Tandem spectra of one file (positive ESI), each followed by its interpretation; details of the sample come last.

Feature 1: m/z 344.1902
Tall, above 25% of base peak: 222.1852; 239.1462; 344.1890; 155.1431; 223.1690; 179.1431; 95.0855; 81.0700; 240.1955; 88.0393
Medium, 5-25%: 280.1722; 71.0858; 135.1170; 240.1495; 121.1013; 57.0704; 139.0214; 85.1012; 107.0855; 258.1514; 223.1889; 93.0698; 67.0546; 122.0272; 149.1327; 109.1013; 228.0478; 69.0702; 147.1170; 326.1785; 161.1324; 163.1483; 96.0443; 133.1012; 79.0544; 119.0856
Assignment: C17H30NO4S+; most likely C17H29NO4S as [M+H]+. No structure assigned. Likely class: Carboxylic acids and derivatives. Estimated probability 0.77. RT = 251 s.
Annotated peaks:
- 57.0704: C4H9+
- 67.0546: C5H7+
- 69.0702: C5H9+
- 71.0858: C5H11+
- 79.0544: C6H7+
- 81.0700: C6H9+
- 85.1012: C6H13+
- 88.0393: C3H6NO2+
- 93.0698: C7H9+
- 95.0855: C7H11+
- 96.0443: C5H6NO+
- 107.0855: C8H11+
- 109.1013: C8H13+
- 119.0856: C9H11+
- 121.1013: C9H13+
- 122.0272: C3H8NO2S+
- 133.1012: C10H13+
- 135.1170: C10H15+
- 139.0214: C7H7OS+
- 147.1170: C11H15+ loss of C6H15NO4S
- 149.1327: C11H17+ loss of C6H13NO4S
- 155.1431: C10H19O+ loss of C7H11NO3S
- 161.1324: C12H17+ loss of C5H13NO4S
- 163.1483: C12H19+ loss of C5H11NO4S
- 179.1431: C12H19O+ loss of C5H11NO3S
- 222.1852: C14H24NO+ loss of C3H6O3S
- 223.1690: C14H23O2+ loss of C3H7NO2S
- 239.1462: C14H23OS+ loss of C3H7NO3
- 240.1955: C14H26NO2+ loss of C3H4O2S
- 258.1514: C13H24NO2S+ loss of C4H6O2
- 280.1722: C16H26NOS+ loss of CH2O2 + H2O
- 326.1785: C17H28NO3S+ loss of H2O
- 344.1890: precursor

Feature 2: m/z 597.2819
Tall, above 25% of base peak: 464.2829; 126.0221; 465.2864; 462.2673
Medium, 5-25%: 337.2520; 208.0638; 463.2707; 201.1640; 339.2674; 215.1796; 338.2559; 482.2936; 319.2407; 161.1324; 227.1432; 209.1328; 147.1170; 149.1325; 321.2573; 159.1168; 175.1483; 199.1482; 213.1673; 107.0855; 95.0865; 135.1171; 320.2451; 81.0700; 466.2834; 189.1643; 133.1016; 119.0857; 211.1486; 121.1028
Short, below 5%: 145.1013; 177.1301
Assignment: By mass alone: 161.1324 C12H17+, 159.1168 C12H15+, 149.1325 C11H17+, 147.1170 C11H15+, 135.1171 C10H15+, 133.1016 C10H13+, 119.0857 C9H11+, 107.0855 C8H11+, 95.0865 C7H11+, 81.0700 C6H9+. Formula: undetermined. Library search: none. RT = 251 s

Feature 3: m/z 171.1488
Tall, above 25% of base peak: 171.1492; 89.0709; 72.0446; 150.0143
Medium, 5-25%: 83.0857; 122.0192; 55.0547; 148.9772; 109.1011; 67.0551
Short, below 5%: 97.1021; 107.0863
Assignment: Tentatively 3-Cyclohexyl-1,1-dimethylurea, CN(C)C(=O)NC1CCCCC1 (C9H18N2O, [M+H]+). Estimated probability 0.62. RT = 252 s.
Annotated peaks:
- 55.0547: C4H7+ loss of C5H12N2O
- 67.0551: C5H7+ loss of C4H12N2O
- 72.0446: C3H6NO+ loss of C6H13N
- 83.0857: C6H11+ loss of C3H8N2O
- 89.0709: C3H9N2O+ loss of C6H10
- 97.1021: C7H13+ loss of C2H6N2O
- 107.0863: C8H11+ loss of CH8N2O
- 109.1011: C8H13+ loss of CH6N2O
- 171.1492: precursor
Structure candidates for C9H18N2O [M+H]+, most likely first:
- 3-Cyclohexyl-1,1-dimethylurea, CN(C)C(=O)NC1CCCCC1 0.62
- other 0.38

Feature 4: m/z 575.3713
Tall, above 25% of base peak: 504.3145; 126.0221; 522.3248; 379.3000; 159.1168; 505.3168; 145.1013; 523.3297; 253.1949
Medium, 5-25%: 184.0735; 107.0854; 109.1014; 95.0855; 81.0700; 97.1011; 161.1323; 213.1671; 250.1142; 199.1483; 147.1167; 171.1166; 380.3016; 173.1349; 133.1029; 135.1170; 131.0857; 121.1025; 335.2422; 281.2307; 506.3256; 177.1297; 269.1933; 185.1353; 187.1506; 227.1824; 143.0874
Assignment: Tentatively CC(CCCC(C)C1CCC2C3C(O)CC4CC(O)CCC4(C)C3CC(O)C12C)C(=O)NCCS(=O)(=O)O or a related isomer (C29H51NO7S, [M+NH4]+). Estimated probability 0.52. RT = 252 s.
Annotated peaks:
- 81.0700: C6H9+
- 95.0855: C7H11+
- 97.1011: C7H13+
- 107.0854: C8H11+
- 109.1014: C8H13+
- 126.0221: C2H8NO3S+
- 131.0857: C10H11+
- 135.1170: C10H15+
- 145.1013: C11H13+
- 147.1167: C11H15+
- 159.1168: C12H15+
- 161.1323: C12H17+
- 171.1166: C13H15+
- 173.1349: C10H21S+
- 177.1297: C9H21OS+
- 184.0735: C9H12O4+•
- 185.1353: C11H21S+
- 187.1506: C11H23S+
- 199.1483: C15H19+
- 213.1671: C13H25S+
- 227.1824: C14H27S+
- 250.1142: C13H18N2OS+•
- 253.1949: C19H25+
- 269.1933: C16H29OS+
- 281.2307: C18H33S+
- 504.3145: C29H46NO4S+ loss of H9NO3
- 522.3248: C29H48NO5S+ loss of 2 H2O + NH3
Structure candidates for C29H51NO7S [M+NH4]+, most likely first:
- CC(CCCC(C)C1CCC2C3C(O)CC4CC(O)CCC4(C)C3CC(O)C12C)C(=O)NCCS(=O)(=O)O 0.27
- CC(CCCC(C)C1CCC2C3C(O)CC4CC(O)CC(O)C4(C)C3CCC12C)C(=O)NCCS(=O)(=O)O 0.03
- other 0.70

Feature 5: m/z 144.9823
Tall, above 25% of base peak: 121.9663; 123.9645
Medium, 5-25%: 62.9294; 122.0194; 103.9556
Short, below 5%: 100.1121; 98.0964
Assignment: Likely inorganic or metal-containing ion. Estimated probability 0.80. RT = 255 s

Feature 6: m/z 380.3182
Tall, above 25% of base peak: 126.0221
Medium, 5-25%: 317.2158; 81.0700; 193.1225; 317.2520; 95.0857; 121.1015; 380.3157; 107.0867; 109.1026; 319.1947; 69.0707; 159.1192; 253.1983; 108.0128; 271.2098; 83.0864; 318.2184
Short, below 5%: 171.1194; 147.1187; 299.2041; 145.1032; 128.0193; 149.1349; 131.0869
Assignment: By mass alone: 121.1015 C9H13+, 107.0867 C8H11+, 95.0857 C7H11+, 83.0864 C6H11+, 81.0700 C6H9+, 69.0707 C5H9+. Formula: undetermined. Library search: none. RT = 255 s

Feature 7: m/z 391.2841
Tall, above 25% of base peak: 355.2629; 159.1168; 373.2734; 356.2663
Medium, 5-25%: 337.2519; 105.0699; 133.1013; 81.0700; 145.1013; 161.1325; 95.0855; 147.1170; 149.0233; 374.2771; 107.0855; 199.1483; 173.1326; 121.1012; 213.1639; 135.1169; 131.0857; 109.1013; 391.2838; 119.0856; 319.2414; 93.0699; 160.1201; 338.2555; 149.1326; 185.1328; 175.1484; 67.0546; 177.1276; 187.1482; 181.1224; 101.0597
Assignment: Likely cholic acid, CC(CCC(=O)O)C1CCC2C3C(O)CC4CC(O)CCC4(C)C3CC(O)C12C or a close isomer (C24H40O5, [M+H-H2O]+). Likely class: Steroids and steroid derivatives. Estimated probability 0.73. RT = 255 s.
Annotated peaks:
- 67.0546: C5H7+
- 81.0700: C6H9+
- 93.0699: C7H9+
- 95.0855: C7H11+
- 101.0597: C5H9O2+
- 105.0699: C8H9+
- 107.0855: C8H11+
- 109.1013: C8H13+
- 119.0856: C9H11+
- 121.1012: C9H13+
- 131.0857: C10H11+
- 133.1013: C10H13+
- 135.1169: C10H15+
- 145.1013: C11H13+
- 147.1170: C11H15+
- 149.0233: C8H5O3+
- 149.1326: C11H17+
- 159.1168: C12H15+
- 161.1325: C12H17+
- 173.1326: C13H17+
- 175.1484: C13H19+
- 177.1276: C12H17O+
- 181.1224: C11H17O2+
- 185.1328: C14H17+
- 187.1482: C14H19+
- 199.1483: C15H19+ loss of C9H20O4
- 213.1639: C16H21+ loss of C8H18O4
- 319.2414: C24H31+ loss of H8O4
- 337.2519: C24H33O+ loss of 3 H2O
- 355.2629: C24H35O2+ loss of 2 H2O
- 373.2734: C24H37O3+ loss of H2O
- 391.2838: precursor
Structure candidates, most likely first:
- cholic acid, CC(CCC(=O)O)C1CCC2C3C(O)CC4CC(O)CCC4(C)C3CC(O)C12C as [M+H-H2O]+ 0.35
- CC(CCC(=O)O)C1CCC2C3CCC4CC(O)CCC4(C)C34OC4CC12C as [M+H]+ 0.04
- 3beta-Hydroxy-11-oxo-5beta-cholan-24-oic Acid, CC(CCC(=O)O)C1CCC2C3CCC4CC(O)CCC4(C)C3C(=O)CC12C as [M+H]+ 0.04
- CC(CCC(=O)O)C1CCC2C3C(O)CC4CC(O)CCC4(C)C3C(O)CC12C as [M+H-H2O]+ 0.04
- 3alpha,12alpha,15alpha-Trihydroxy-5beta-cholan-24-oic Acid, CC(CCC(=O)O)C1CC(O)C2C3CCC4CC(O)CCC4(C)C3CC(O)C12C as [M+H-H2O]+ 0.04
- other 0.49

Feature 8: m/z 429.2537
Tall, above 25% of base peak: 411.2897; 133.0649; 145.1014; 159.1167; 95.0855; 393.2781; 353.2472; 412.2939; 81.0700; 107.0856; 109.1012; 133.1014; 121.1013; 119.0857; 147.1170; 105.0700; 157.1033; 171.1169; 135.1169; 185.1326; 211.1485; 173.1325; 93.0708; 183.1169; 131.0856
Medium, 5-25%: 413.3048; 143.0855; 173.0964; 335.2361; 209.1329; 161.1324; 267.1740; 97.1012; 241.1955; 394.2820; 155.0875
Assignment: Losses from the precursor: HCl to 393.2781. By mass alone: 173.1325 C13H17+, 171.1169 C13H15+, 161.1324 C12H17+, 159.1167 C12H15+, 147.1170 C11H15+, 145.1014 C11H13+, 143.0855 C11H11+, 135.1169 C10H15+, 133.1014 C10H13+, 131.0856 C10H11+, 121.1013 C9H13+, 119.0857 C9H11+, 109.1012 C8H13+, 107.0856 C8H11+, 105.0700 C8H9+, 97.1012 C7H13+, 95.0855 C7H11+, 93.0708 C7H9+, 81.0700 C6H9+. Formula: undetermined. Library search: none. RT = 255 s

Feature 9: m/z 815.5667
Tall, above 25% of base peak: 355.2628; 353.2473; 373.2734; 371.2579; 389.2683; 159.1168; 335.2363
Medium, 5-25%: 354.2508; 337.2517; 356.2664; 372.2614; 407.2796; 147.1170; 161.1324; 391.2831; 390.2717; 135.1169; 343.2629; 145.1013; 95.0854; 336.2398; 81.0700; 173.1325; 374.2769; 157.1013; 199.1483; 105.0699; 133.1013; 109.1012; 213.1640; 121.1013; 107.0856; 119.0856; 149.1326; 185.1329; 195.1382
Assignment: By mass alone: 173.1325 C13H17+, 161.1324 C12H17+, 159.1168 C12H15+, 157.1013 C12H13+, 149.1326 C11H17+, 147.1170 C11H15+, 145.1013 C11H13+, 135.1169 C10H15+, 133.1013 C10H13+, 121.1013 C9H13+, 119.0856 C9H11+, 109.1012 C8H13+, 107.0856 C8H11+, 105.0699 C8H9+, 95.0854 C7H11+, 81.0700 C6H9+. Formula: undetermined. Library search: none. RT = 255 s

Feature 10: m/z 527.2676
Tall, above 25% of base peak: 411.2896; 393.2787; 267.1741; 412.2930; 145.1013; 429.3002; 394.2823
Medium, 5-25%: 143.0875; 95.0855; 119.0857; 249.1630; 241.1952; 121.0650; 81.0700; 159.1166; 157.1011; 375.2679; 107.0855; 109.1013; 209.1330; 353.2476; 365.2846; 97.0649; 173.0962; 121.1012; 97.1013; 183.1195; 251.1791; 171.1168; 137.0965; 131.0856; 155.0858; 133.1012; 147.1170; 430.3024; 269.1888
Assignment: C27H43O8S+; most likely C27H42O8S as [M+H]+. No structure assigned. Likely class: Steroids and steroid derivatives. Estimated probability 0.76. RT = 256 s.
Annotated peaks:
- 81.0700: C6H9+
- 95.0855: C7H11+
- 97.0649: C6H9O+
- 97.1013: C7H13+
- 107.0855: C8H11+
- 109.1013: C8H13+
- 119.0857: C9H11+
- 121.0650: C8H9O+
- 121.1012: C9H13+
- 131.0856: C10H11+
- 133.1012: C10H13+
- 137.0965: C9H13O+
- 145.1013: C11H13+
- 147.1170: C11H15+
- 155.0858: C12H11+
- 157.1011: C12H13+
- 159.1166: C12H15+
- 171.1168: C13H15+
- 173.0962: C12H13O+
- 183.1195: C11H19S+
- 209.1330: C16H17+
- 241.1952: C18H25+
- 249.1630: C19H21+
- 251.1791: C19H23+
- 267.1741: C19H23O+
- 269.1888: C19H25O+
- 353.2476: C24H33O2+ loss of C3H10O6S
- 365.2846: C26H37O+ loss of CH6O7S
- 429.3002: C27H41O4+ loss of H2O4S

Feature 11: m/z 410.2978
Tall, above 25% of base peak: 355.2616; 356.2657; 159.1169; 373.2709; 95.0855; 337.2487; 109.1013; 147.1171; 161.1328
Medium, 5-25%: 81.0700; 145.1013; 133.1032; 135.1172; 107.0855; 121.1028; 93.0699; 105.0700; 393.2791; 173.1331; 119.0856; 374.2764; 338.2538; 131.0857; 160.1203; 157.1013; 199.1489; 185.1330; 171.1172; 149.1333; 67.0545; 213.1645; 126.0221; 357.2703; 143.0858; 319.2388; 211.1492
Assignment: Likely Muricholic acid, CC(CCC(=O)O)C1CCC2C3C(O)C(O)C4CC(O)CCC4(C)C3CCC12C or a close isomer (C24H40O5, [M+H]+). The selected precursor is its M+1 isotope peak. Estimated probability 0.86. RT = 256 s

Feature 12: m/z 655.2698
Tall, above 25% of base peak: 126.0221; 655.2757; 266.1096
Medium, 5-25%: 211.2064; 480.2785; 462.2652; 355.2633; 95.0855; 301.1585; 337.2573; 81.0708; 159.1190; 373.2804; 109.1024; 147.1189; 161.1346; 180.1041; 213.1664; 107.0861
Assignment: By mass alone: 109.1024 C8H13+, 107.0861 C8H11+, 95.0855 C7H11+, 81.0708 C6H9+. Formula: undetermined. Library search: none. RT = 258 s

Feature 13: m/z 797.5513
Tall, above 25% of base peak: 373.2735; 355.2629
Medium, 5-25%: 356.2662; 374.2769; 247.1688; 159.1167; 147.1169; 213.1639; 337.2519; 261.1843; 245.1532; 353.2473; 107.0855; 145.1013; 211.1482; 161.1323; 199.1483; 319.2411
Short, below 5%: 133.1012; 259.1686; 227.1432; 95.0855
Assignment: By mass alone: 161.1323 C12H17+, 159.1167 C12H15+, 147.1169 C11H15+, 145.1013 C11H13+, 107.0855 C8H11+. Formula: undetermined. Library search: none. RT = 260 s

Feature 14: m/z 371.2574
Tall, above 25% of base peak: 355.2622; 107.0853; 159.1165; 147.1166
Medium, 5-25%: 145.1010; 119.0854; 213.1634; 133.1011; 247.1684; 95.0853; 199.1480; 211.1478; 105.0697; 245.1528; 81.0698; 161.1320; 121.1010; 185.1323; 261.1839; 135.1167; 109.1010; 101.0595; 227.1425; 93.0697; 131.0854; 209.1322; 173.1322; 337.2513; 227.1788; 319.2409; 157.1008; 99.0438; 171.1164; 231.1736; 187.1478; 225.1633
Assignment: The ion is C24H35O3+. Estimated probability 1.00. RT = 260 s.
Annotated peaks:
- 81.0698: C6H9+
- 93.0697: C7H9+
- 95.0853: C7H11+
- 99.0438: C5H7O2+
- 101.0595: C5H9O2+
- 105.0697: C8H9+
- 107.0853: C8H11+
- 109.1010: C8H13+
- 119.0854: C9H11+
- 121.1010: C9H13+
- 131.0854: C10H11+
- 133.1011: C10H13+
- 135.1167: C10H15+
- 145.1010: C11H13+
- 147.1166: C11H15+
- 157.1008: C12H13+
- 159.1165: C12H15+
- 161.1320: C12H17+
- 171.1164: C13H15+
- 173.1322: C13H17+ loss of C11H18O3
- 185.1323: C14H17+ loss of C10H18O3
- 187.1478: C14H19+ loss of C10H16O3
- 199.1480: C15H19+ loss of C9H16O3
- 209.1322: C16H17+ loss of C8H18O3
- 211.1478: C16H19+ loss of C8H16O3
- 213.1634: C16H21+ loss of C8H14O3
- 225.1633: C17H21+ loss of C7H14O3
- 227.1425: C16H19O+ loss of C8H16O2
- 227.1788: C17H23+ loss of C7H12O3
- 231.1736: C16H23O+ loss of C8H12O2
- 245.1528: C16H21O2+ loss of C8H14O
- 247.1684: C16H23O2+ loss of C8H12O
- 261.1839: C17H25O2+ loss of C7H10O

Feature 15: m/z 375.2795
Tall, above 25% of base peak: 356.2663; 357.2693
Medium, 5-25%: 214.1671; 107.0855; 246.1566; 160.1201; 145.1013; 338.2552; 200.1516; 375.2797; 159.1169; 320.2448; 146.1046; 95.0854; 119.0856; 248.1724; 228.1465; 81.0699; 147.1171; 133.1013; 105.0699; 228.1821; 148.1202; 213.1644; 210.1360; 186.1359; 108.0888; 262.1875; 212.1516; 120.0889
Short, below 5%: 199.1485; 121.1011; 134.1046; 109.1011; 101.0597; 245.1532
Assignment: By mass alone: 159.1169 C12H15+, 147.1171 C11H15+, 145.1013 C11H13+, 133.1013 C10H13+, 119.0856 C9H11+, 107.0855 C8H11+, 105.0699 C8H9+, 95.0854 C7H11+, 81.0699 C6H9+. Formula: undetermined. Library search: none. RT = 261 s

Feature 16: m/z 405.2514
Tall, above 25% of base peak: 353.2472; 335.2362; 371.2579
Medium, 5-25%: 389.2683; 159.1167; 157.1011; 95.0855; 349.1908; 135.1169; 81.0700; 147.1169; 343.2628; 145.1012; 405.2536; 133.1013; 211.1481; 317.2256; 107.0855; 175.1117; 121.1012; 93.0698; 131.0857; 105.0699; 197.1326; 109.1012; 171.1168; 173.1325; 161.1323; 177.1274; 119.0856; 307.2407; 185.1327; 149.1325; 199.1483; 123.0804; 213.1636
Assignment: Losses from the precursor: C4H8 to 349.1908. By mass alone: 173.1325 C13H17+, 171.1168 C13H15+, 161.1323 C12H17+, 159.1167 C12H15+, 157.1011 C12H13+, 149.1325 C11H17+, 147.1169 C11H15+, 145.1012 C11H13+, 135.1169 C10H15+, 133.1013 C10H13+, 131.0857 C10H11+, 121.1012 C9H13+, 119.0856 C9H11+, 109.1012 C8H13+, 107.0855 C8H11+, 105.0699 C8H9+, 95.0855 C7H11+, 93.0698 C7H9+, 81.0700 C6H9+. Formula: undetermined. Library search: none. RT = 262 s

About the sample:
Organism or sample type: Mus musculus
MS platform: Q-Exactive
Preparation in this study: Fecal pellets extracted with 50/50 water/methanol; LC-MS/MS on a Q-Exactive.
Sample metadata: medium: high-fat diet; treatment: room air control; material: feces; time: collection 4; genotype: LDLR knockout; extract: 50/50 water/methanol; setting: On counter; cage: 7; latitude and longitude as deposited: 32.84 N, 117.26 W; dose: 6 weeks
Title: Mouse Fecal Metabolites
Keywords: Mouse, Fecal, Feces
MassIVE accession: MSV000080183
